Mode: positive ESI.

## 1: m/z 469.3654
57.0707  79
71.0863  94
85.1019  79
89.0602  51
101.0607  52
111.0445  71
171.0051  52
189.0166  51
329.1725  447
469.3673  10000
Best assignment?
Ion formula probably C29H50NaO3+. A better scan would help confirm this. Observed at 635 s.

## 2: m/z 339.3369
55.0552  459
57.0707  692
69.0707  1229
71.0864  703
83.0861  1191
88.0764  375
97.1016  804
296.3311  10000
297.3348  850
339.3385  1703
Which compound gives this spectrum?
The ion is C21H43N2O+. Observed at 635 s.

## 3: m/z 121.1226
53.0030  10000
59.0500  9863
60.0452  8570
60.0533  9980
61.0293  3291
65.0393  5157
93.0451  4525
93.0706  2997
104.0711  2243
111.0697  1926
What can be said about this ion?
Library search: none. No confident formula. Observed at 637 s.

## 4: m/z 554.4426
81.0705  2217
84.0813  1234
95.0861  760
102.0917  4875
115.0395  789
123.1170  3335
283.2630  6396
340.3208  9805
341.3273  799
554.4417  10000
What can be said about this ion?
The ion is C32H60NO6+. Observed at 637 s.

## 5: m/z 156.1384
58.0660  10000 = C3H8N+ (loss of C6H10O)
70.0659  385
81.0704  268
96.0813  821 = C6H10N+ (loss of C3H8O)
97.0764  290
98.0970  9331 = C6H12N+ (loss of C3H6O)
99.0809  366
99.1002  288
114.9527  453
156.1383  7217 = C9H18NO+ precursor
What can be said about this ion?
[M+H]+ of C9H17NO; best candidate, uncertain: Triacetonamine, CC1(C)CC(=O)CC(C)(C)N1. Estimated probability 0.66. Observed at 638 s.
Candidates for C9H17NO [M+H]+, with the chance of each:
  0.66 Triacetonamine, CC1(C)CC(=O)CC(C)(C)N1
  0.34 none of these

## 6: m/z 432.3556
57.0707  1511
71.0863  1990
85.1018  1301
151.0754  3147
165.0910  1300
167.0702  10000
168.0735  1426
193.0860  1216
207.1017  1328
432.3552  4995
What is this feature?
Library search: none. No confident formula. Small ions: 85.1018 C6H13+, 71.0863 C5H11+. Observed at 640 s.

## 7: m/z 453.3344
89.0603  316
92.0205  352
155.0702  100
187.0366  10000 = C9H8NaO3+
188.0400  192
413.2666  1793
453.3340  7705 = C28H46NaO3+ precursor
Annotation?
C28H46NaO3+; most likely C28H46O3 as [M+Na]+. No structure assigned. This ion alone may not settle the call. Estimated probability 0.71. Observed at 641 s.

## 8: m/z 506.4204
57.0707  459 = C4H9+
59.0613  2776
60.0816  10000
71.0862  532 = C5H11+
74.0970  190
85.1018  552 = C6H13+
92.0195  263
149.0234  1580 = C8H5O3+
167.0339  143
506.4218  145 = C31H56NO4+ precursor
Annotation?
Ion formula probably C31H56NO4+. This spectrum alone may not be enough to confirm it. Estimated probability 0.62. Observed at 642 s.

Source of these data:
Organism or sample type: Homo sapiens
Acquired on: Q-Exactive MS
Study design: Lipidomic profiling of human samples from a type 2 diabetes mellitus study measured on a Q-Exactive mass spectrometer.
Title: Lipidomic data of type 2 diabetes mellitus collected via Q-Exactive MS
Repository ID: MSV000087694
